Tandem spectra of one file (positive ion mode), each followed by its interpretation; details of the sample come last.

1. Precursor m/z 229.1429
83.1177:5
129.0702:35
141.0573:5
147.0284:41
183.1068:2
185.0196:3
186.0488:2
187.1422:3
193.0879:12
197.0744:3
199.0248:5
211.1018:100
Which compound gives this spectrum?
Tentative composition C12H21O4+. This scan alone may not settle the call. Some main peaks are unassigned, so the spectrum may be mixed. Retention time: 8.7 min.

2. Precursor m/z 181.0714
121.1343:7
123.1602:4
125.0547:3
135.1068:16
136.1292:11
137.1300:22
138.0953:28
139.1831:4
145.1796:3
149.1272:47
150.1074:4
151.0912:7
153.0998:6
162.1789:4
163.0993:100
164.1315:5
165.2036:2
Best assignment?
Ion formula C7H9N4O2+; adduct and structure open. This scan alone may not settle the call. Some main peaks are unassigned, so the spectrum may be mixed. Retention time: 8.8 min.

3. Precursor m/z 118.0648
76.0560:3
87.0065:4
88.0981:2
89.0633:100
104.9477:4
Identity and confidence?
Tentative composition C8H8N+. This scan alone may not settle the call. Some main peaks are unassigned, so the spectrum may be mixed. Retention time: 8.9 min.

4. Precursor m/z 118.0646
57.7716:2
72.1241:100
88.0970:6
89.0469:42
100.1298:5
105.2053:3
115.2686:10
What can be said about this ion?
Tentative composition C8H8N+. This scan alone may not settle the call. Some main peaks are unassigned, so the spectrum may be mixed. Retention time: 8.9 min.

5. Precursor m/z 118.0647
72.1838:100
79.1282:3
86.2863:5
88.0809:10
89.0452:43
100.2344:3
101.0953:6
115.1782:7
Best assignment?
Tentative composition C8H8N+. This scan alone may not settle the call. Some main peaks are unassigned, so the spectrum may be mixed. Retention time: 8.9 min.

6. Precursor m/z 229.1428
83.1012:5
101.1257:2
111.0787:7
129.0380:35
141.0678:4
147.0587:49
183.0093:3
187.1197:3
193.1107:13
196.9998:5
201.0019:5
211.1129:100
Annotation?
Ion formula C12H21O4+; adduct and structure open. This scan alone may not settle the call. Some main peaks are unassigned, so the spectrum may be mixed. Retention time: 9.2 min.

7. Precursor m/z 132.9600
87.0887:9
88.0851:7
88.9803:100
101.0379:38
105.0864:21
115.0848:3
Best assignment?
Reads as inorganic or metal-containing ion. This scan alone may not settle the call. (p = 0.78). Retention time: 9.5 min.

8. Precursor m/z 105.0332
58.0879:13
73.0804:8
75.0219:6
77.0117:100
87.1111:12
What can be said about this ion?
Tentative composition C7H5O+. This scan alone may not settle the call. Some main peaks are unassigned, so the spectrum may be mixed. Retention time: 9.5 min.

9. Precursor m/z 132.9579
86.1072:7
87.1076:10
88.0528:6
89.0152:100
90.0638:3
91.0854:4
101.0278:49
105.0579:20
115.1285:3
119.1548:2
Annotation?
Reads as inorganic or metal-containing ion. This scan alone may not settle the call. (p = 0.75). Retention time: 9.6 min.

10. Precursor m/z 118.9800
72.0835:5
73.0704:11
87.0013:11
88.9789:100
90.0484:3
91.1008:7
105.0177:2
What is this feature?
Reads as inorganic or metal-containing ion. This scan alone may not settle the call. (p = 0.78). Retention time: 9.7 min.

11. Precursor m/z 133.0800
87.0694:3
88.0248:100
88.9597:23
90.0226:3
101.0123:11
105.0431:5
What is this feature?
Tentative composition C5H13N2S+. This scan alone may not settle the call. Some main peaks are unassigned, so the spectrum may be mixed. Retention time: 9.7 min.

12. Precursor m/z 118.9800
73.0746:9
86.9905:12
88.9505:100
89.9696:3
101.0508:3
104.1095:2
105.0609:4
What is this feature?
Reads as inorganic or metal-containing ion. (p = 0.80). Retention time: 10.0 min.

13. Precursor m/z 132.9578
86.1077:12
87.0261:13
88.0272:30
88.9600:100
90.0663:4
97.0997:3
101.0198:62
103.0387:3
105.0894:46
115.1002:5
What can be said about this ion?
Reads as inorganic or metal-containing ion. This scan alone may not settle the call. (p = 0.75). Retention time: 10.0 min.

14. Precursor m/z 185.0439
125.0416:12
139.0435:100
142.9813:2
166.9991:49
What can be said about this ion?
Tentative composition C8H9O5+. This scan alone may not settle the call. Some main peaks are unassigned, so the spectrum may be mixed. Retention time: 10.1 min.

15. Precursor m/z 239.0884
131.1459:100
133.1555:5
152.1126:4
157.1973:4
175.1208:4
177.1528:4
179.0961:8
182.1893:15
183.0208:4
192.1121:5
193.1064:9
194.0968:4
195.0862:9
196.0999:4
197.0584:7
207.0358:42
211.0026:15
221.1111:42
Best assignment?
Reads as siloxane background ion. This scan alone may not settle the call. (p = 0.90). Retention time: 10.1 min.

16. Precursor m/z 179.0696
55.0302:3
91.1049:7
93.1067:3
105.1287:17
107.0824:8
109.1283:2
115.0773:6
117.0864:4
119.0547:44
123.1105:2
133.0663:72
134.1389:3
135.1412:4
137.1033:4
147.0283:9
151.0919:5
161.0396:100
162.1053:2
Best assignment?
Tentative composition C10H11O3+. This scan alone may not settle the call. Some main peaks are unassigned, so the spectrum may be mixed. Retention time: 10.3 min.

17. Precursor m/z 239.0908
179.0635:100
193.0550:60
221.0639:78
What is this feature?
Tentative composition C12H15O5+. This scan alone may not settle the call. Some main peaks are unassigned, so the spectrum may be mixed. Retention time: 10.3 min.

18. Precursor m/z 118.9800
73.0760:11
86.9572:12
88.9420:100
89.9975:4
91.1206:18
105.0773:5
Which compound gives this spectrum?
Reads as inorganic or metal-containing ion. This scan alone may not settle the call. (p = 0.78). Retention time: 10.4 min.

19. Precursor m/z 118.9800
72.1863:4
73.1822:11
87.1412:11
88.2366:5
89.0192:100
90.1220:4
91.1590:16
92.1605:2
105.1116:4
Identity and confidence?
Reads as inorganic or metal-containing ion. This scan alone may not settle the call. (p = 0.78). Retention time: 10.4 min.

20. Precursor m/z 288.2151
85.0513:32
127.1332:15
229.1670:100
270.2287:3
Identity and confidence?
Tentative composition C15H30NO4+. This scan alone may not settle the call. (p = 0.58). Retention time: 10.5 min.

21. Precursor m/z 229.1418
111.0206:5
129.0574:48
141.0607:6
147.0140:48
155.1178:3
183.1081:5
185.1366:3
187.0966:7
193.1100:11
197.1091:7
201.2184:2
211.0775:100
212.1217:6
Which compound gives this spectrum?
Tentative composition C12H21O4+. This scan alone may not settle the call. Some main peaks are unassigned, so the spectrum may be mixed. Retention time: 10.5 min.

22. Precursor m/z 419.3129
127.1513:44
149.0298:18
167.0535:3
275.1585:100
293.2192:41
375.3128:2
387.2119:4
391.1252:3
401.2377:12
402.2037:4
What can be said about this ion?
Ion C26H43O4+, likely [M+H]+ of C26H42O4; structure open. Some main peaks are unassigned, so the spectrum may be mixed. Retention time: 10.5 min.

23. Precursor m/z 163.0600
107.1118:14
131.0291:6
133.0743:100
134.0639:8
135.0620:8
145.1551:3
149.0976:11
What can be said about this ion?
Tentative composition C6H11O5+. This scan alone may not settle the call. Some main peaks are unassigned, so the spectrum may be mixed. Retention time: 10.6 min.

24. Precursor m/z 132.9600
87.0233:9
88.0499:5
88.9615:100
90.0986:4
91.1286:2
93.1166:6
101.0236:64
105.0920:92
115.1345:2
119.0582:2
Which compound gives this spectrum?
Reads as inorganic or metal-containing ion. This scan alone may not settle the call. (p = 0.78). Retention time: 10.7 min.

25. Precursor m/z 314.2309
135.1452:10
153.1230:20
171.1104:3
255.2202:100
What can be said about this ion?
Tentative composition C17H32NO4+. This scan alone may not settle the call. (p = 0.65). Retention time: 10.8 min.

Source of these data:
Sample origin: Homo sapiens
Acquired on: LTQ Orbitrap Velos (Thermo Scientific)
Material: maternal plasma
Data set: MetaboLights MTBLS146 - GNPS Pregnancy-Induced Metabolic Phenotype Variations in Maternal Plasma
Keywords: Homo sapiens
